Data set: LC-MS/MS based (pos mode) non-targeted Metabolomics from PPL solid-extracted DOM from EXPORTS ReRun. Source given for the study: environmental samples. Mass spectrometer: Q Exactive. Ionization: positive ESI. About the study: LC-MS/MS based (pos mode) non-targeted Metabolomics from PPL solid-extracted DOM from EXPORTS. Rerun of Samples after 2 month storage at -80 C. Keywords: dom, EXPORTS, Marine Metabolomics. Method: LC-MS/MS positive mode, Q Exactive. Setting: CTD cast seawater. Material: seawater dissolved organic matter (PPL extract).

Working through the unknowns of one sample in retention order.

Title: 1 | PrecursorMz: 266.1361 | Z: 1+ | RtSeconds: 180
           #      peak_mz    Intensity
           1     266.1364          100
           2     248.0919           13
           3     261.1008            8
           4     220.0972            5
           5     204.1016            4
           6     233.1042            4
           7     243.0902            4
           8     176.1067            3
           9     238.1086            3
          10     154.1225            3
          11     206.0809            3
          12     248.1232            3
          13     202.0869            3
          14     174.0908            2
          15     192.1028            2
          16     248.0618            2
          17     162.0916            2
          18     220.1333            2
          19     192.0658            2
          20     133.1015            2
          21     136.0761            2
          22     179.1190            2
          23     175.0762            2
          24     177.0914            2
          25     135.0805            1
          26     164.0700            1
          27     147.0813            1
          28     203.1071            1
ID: Ion formula C12H21NNaO4+; adduct and structure open. This ion alone may not settle the call.

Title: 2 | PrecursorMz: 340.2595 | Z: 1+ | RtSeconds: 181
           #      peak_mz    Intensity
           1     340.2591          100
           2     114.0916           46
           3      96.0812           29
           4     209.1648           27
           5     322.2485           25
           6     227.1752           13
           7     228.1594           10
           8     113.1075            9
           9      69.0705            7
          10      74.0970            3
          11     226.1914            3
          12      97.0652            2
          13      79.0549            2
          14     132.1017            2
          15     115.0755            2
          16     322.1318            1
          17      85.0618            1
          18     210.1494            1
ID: [M+H]+ of C18H33N3O3, probably O=C1CCCCCNC(=O)CCCCCNC(=O)CCCCCN1. Likely class: Lactams.
Annotated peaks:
  340.2591 C18H34N3O3+ precursor
  228.1594 C12H22NO3+
  227.1752 C12H23N2O2+
  226.1914 C12H24N3O+
  209.1648 C12H21N2O+
  114.0916 C6H12NO+
  113.1075 C6H13N2+
  97.0652 C6H9O+
  96.0812 C6H10N+
  74.0970 C4H12N+
  69.0705 C5H9+
Structure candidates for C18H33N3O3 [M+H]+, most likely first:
  O=C1CCCCCNC(=O)CCCCCNC(=O)CCCCCN1 (0.75)
  none of these (0.25)

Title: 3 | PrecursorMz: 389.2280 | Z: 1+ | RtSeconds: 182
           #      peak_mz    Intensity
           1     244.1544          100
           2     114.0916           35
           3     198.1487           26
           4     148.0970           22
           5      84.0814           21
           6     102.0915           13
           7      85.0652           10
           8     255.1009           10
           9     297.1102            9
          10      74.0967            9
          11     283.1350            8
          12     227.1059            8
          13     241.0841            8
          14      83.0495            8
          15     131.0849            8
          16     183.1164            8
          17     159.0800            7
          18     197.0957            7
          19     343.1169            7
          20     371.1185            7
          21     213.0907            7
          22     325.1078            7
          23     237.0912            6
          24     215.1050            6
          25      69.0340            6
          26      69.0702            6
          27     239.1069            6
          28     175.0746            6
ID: Tentative composition C18H33N2O7+. This scan alone may not settle the call.
Annotated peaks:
  244.1544 C12H22NO4+
  213.0907 C14H13O2+
  198.1487 C11H20NO2+
  183.1164 C14H15+
  159.0800 C11H11O+
  148.0970 C6H14NO3+
  114.0916 C6H12NO+
  102.0915 C5H12NO+
  85.0652 C5H9O+
  84.0814 C5H10N+
  83.0495 C5H7O+
  74.0967 C4H12N+
  69.0702 C5H9+
  69.0340 C4H5O+

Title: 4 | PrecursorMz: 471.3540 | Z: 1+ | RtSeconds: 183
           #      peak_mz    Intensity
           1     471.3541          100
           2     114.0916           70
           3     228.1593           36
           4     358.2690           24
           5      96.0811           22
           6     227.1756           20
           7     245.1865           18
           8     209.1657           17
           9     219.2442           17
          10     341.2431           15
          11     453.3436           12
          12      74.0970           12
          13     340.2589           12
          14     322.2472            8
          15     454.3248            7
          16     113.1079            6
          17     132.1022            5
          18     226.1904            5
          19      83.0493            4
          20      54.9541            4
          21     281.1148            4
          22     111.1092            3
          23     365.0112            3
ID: [M+H]+ of C24H46N4O5, probably NCCCCCC(=O)NCCCCCC(=O)NCCCCCC(=O)NCCCCCC(=O)O. Likely class: Fatty Acyls.
Annotated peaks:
  471.3541 C24H47N4O5+ precursor
  453.3436 C24H45N4O4+ (H2O lost)
  245.1865 C12H25N2O3+
  228.1593 C12H22NO3+
  227.1756 C12H23N2O2+
  209.1657 C12H21N2O+
  132.1022 C6H14NO2+
  114.0916 C6H12NO+
  113.1079 C6H13N2+
  96.0811 C6H10N+
  83.0493 C5H7O+
  74.0970 C4H12N+
Structure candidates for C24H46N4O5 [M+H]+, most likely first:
  NCCCCCC(=O)NCCCCCC(=O)NCCCCCC(=O)NCCCCCC(=O)O (0.76)
  none of these (0.24)

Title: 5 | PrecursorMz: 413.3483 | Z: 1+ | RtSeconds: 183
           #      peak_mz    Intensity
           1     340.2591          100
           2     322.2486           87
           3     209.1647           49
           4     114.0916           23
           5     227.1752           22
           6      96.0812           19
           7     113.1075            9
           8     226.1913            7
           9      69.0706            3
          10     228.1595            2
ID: Small ions: 114.0916 C6H12NO+, 113.1075 C6H13N2+, 96.0812 C6H10N+.

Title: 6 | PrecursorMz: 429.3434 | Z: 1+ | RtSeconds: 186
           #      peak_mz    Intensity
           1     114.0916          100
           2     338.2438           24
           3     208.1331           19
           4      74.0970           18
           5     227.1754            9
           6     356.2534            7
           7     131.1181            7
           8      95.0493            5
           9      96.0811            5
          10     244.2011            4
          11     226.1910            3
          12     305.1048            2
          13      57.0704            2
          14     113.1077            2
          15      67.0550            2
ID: Small ions: 131.1181 C6H15N2O+, 114.0916 C6H12NO+, 96.0811 C6H10N+, 95.0493 C6H7O+, 74.0970 C4H12N+. Ranked ion formulas (unconfirmed): C22H45N4O4+ (score 0.14, explains 62%).

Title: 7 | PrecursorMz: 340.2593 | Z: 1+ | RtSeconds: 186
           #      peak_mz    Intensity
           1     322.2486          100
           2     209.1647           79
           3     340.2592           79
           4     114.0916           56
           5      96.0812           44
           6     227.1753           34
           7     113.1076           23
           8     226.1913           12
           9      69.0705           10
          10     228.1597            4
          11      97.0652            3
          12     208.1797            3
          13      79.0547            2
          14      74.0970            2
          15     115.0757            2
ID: Ion formula C18H34N3O3+; adduct and structure open.
Annotated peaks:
  340.2592 C18H34N3O3+ precursor
  228.1597 C12H22NO3+
  227.1753 C12H23N2O2+
  226.1913 C12H24N3O+
  209.1647 C12H21N2O+
  114.0916 C6H12NO+
  113.1076 C6H13N2+
  96.0812 C6H10N+
  69.0705 C5H9+

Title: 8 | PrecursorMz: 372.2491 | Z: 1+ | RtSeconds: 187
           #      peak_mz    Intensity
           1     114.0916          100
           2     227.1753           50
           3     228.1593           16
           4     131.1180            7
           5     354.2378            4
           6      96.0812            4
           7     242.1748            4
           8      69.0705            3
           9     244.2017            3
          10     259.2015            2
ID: Likely formula C18H33N3O5 ([M+H]+, ion C18H34N3O5+).
Annotated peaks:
  228.1593 C12H22NO3+
  227.1753 C12H23N2O2+
  131.1180 C6H15N2O+
  114.0916 C6H12NO+
  96.0812 C6H10N+
Structure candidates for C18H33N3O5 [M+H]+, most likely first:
  NC(=O)CCCCCNC(=O)CCCCCNC(=O)CCCCC(=O)O (in silico) (0.12)
  CC(=O)CCC(NC(=O)CCCCCNC(=O)CCCCCN)C(=O)O (in silico) (0.03)
  none of these (0.85)

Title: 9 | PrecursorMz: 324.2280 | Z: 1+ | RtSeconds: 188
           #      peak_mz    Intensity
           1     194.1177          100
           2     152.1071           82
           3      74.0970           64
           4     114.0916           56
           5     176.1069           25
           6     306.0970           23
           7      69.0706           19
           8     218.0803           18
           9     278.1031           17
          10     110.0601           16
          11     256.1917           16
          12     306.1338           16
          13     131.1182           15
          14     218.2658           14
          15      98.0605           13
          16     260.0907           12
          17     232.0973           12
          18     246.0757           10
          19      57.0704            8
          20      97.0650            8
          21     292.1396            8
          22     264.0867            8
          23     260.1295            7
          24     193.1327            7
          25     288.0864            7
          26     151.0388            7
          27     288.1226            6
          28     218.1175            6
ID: Likely formula C17H29N3O3 ([M+H]+, ion C17H30N3O3+).
Annotated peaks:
  256.1917 C14H26NO3+ (C3H4N2 lost)
  194.1177 C11H16NO2+
  176.1069 C11H14NO+
  152.1071 C9H14NO+
  151.0388 C8H7O3+
  131.1182 C6H15N2O+
  114.0916 C6H12NO+
  110.0601 C6H8NO+
  98.0605 C5H8NO+
  97.0650 C6H9O+
  74.0970 C4H12N+
  69.0706 C5H9+
  57.0704 C4H9+

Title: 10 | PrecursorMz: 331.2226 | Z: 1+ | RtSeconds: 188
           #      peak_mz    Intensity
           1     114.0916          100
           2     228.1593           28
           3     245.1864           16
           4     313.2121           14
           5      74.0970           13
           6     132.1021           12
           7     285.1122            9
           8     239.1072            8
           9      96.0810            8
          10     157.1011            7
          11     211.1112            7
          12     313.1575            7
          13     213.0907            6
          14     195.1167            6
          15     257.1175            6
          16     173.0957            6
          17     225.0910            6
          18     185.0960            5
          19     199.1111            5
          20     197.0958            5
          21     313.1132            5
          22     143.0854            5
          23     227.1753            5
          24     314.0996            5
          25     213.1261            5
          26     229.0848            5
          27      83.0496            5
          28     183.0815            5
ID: Likely formula C16H30N2O5 ([M+H]+, ion C16H31N2O5+). This scan alone may not settle the call.
Annotated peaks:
  245.1864 C12H25N2O3+ (C4H6O2 lost)
  228.1593 C12H22NO3+
  227.1753 C12H23N2O2+
  185.0960 C13H13O+
  173.0957 C12H13O+
  157.1011 C12H13+
  143.0854 C11H11+
  132.1021 C6H14NO2+
  114.0916 C6H12NO+
  96.0810 C6H10N+
  83.0496 C5H7O+
  74.0970 C4H12N+

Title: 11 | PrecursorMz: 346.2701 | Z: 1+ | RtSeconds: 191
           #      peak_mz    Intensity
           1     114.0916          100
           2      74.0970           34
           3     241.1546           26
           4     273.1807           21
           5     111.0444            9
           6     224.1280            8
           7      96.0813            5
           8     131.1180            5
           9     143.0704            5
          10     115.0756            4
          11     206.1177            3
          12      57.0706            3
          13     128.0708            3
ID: Small ions: 114.0916 C6H12NO+, 111.0444 C6H7O2+, 96.0813 C6H10N+, 74.0970 C4H12N+. Ranked ion formulas (unconfirmed): C17H36N3O4+ (score 0.47, explains 64%).

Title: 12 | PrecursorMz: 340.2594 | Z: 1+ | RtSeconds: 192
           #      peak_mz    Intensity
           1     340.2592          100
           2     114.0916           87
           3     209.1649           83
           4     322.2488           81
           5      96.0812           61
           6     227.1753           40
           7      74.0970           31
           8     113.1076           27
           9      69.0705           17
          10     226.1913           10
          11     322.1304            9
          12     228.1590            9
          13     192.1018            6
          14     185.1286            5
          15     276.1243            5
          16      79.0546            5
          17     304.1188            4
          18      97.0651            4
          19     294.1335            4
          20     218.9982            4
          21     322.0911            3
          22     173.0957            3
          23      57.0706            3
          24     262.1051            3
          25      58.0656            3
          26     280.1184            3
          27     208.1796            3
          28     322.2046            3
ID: [M+H]+ of C18H33N3O3, probably O=C1CCCCCNC(=O)CCCCCNC(=O)CCCCCN1.
Annotated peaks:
  340.2592 C18H34N3O3+ precursor
  227.1753 C12H23N2O2+
  226.1913 C12H24N3O+
  209.1649 C12H21N2O+
  185.1286 C9H17N2O2+
  114.0916 C6H12NO+
  113.1076 C6H13N2+
  97.0651 C6H9O+
  96.0812 C6H10N+
  79.0546 C6H7+
  74.0970 C4H12N+
  69.0705 C5H9+
Structure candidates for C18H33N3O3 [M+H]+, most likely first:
  O=C1CCCCCNC(=O)CCCCCNC(=O)CCCCCN1 (0.74)
  none of these (0.26)

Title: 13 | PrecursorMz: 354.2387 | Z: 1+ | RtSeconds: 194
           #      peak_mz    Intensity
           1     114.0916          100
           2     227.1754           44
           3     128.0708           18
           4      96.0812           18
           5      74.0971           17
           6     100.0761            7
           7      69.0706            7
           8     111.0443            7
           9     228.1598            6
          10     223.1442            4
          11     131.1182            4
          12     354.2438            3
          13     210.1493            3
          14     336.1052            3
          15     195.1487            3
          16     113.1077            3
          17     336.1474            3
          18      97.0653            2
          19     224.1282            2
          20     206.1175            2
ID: Likely formula C18H31N3O4 ([M+H]+, ion C18H32N3O4+).
Annotated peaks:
  354.2438 C18H32N3O4+ precursor
  228.1598 C12H22NO3+
  227.1754 C12H23N2O2+
  223.1442 C12H19N2O2+
  131.1182 C6H15N2O+
  128.0708 C6H10NO2+
  114.0916 C6H12NO+
  111.0443 C6H7O2+
  100.0761 C5H10NO+
  96.0812 C6H10N+
  74.0971 C4H12N+
  69.0706 C5H9+
Structure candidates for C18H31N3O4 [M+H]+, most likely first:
  O=C1CCCCCNC(=O)CCCCC(=O)NC(=O)CCCCCN1 (in silico) (0.17)
  none of these (0.83)

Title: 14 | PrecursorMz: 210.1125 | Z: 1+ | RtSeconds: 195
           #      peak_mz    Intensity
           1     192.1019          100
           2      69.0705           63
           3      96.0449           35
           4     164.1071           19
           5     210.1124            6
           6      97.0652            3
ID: Likely formula C11H15NO3 ([M+H]+, ion C11H16NO3+).
Annotated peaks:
  210.1124 C11H16NO3+ precursor
  192.1019 C11H14NO2+ (H2O lost)
  164.1071 C10H14NO+ (CH2O2 lost)
  96.0449 C5H6NO+
  69.0705 C5H9+
Structure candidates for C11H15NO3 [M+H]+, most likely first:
  6-(2-oxo-1-pyridinyl)hexanoic acid, O=C(O)CCCCCn1ccccc1=O (0.09)
  6-(2-methylidene-5-oxopyrrol-1-yl)hexanoic acid, C=C1C=CC(=O)N1CCCCCC(=O)O (0.05)
  none of these (0.86)

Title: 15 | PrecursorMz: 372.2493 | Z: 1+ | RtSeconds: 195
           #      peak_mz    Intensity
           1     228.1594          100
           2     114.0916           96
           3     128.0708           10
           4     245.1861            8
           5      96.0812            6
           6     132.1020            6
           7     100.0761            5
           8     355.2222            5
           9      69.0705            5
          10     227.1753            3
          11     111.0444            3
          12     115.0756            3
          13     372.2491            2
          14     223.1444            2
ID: Likely formula C18H33N3O5 ([M+H]+, ion C18H34N3O5+).
Annotated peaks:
  372.2491 C18H34N3O5+ precursor
  245.1861 C12H25N2O3+
  228.1594 C12H22NO3+
  132.1020 C6H14NO2+
  128.0708 C6H10NO2+
  114.0916 C6H12NO+
  100.0761 C5H10NO+
  96.0812 C6H10N+
  69.0705 C5H9+

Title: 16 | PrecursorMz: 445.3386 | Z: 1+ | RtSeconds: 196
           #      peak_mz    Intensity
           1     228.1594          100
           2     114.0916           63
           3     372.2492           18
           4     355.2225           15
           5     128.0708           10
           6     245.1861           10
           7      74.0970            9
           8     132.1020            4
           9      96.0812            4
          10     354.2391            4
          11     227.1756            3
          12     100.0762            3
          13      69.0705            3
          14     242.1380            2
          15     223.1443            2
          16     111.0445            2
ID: Small ions: 128.0708 C6H10NO2+, 114.0916 C6H12NO+, 74.0970 C4H12N+. Ranked ion formulas (unconfirmed): C22H45N4O5+ (score 0.12, explains 82%).

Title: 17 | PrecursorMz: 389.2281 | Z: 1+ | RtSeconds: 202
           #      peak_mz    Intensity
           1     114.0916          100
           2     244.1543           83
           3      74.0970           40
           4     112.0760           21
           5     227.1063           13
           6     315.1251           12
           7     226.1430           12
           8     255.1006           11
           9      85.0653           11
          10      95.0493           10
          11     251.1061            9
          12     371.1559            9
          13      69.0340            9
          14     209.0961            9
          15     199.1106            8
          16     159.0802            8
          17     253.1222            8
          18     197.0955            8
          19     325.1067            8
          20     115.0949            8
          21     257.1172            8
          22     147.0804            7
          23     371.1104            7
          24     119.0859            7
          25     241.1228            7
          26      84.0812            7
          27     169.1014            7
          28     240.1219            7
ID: Likely formula C18H32N2O7 ([M+H]+, ion C18H33N2O7+). This scan alone may not settle the call.
Annotated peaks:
  257.1172 C16H17O3+
  244.1543 C12H22NO4+
  241.1228 C16H17O2+
  209.0961 C15H13O+
  169.1014 C13H13+
  159.0802 C11H11O+
  147.0804 C10H11O+
  119.0859 C9H11+
  114.0916 C6H12NO+
  112.0760 C6H10NO+
  95.0493 C6H7O+
  85.0653 C5H9O+
  84.0812 C5H10N+
  74.0970 C4H12N+
  69.0340 C4H5O+

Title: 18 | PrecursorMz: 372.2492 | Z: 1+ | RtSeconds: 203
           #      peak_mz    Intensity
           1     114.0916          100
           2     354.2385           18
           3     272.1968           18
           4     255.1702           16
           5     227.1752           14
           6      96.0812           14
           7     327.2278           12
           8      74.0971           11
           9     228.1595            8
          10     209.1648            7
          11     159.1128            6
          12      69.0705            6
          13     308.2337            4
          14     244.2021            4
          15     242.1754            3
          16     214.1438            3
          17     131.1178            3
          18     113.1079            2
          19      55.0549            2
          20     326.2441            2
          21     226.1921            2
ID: Likely formula C18H33N3O5 ([M+H]+, ion C18H34N3O5+).
Annotated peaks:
  308.2337 C17H30N3O2+ (CH2O2 + H2O lost)
  272.1968 C13H26N3O3+
  255.1702 C13H23N2O3+
  228.1595 C12H22NO3+
  227.1752 C12H23N2O2+
  209.1648 C12H21N2O+
  159.1128 C7H15N2O2+
  114.0916 C6H12NO+
  96.0812 C6H10N+
  74.0971 C4H12N+
  69.0705 C5H9+
Structure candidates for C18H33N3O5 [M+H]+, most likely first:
  NC(=O)CCCCCNC(=O)CCCCCNC(=O)CCCCC(=O)O (in silico) (0.12)
  CC(=O)CCC(NC(=O)CCCCCNC(=O)CCCCCN)C(=O)O (in silico) (0.03)
  none of these (0.85)

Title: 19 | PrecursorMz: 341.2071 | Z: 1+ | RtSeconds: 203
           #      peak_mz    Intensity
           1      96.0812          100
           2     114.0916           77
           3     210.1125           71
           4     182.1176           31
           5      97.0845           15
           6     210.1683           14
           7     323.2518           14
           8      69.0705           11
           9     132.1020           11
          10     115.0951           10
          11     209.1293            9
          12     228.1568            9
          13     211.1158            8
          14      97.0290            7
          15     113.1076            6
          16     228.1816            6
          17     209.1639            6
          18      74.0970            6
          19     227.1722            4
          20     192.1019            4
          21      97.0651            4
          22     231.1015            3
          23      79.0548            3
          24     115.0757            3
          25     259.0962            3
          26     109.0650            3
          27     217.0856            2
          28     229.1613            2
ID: Likely formula C17H28N2O5 ([M+H]+, ion C17H29N2O5+).
Annotated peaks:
  210.1125 C11H16NO3+
  209.1293 C11H17N2O2+
  182.1176 C10H16NO2+
  132.1020 C6H14NO2+
  114.0916 C6H12NO+
  113.1076 C6H13N2+
  97.0290 C5H5O2+
  96.0812 C6H10N+
  74.0970 C4H12N+
  69.0705 C5H9+
Structure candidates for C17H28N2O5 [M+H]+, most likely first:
  CC(=O)C=CC(=O)NCCCCCC(=O)NCCCCCC(=O)O (in silico) (0.17)
  none of these (0.83)
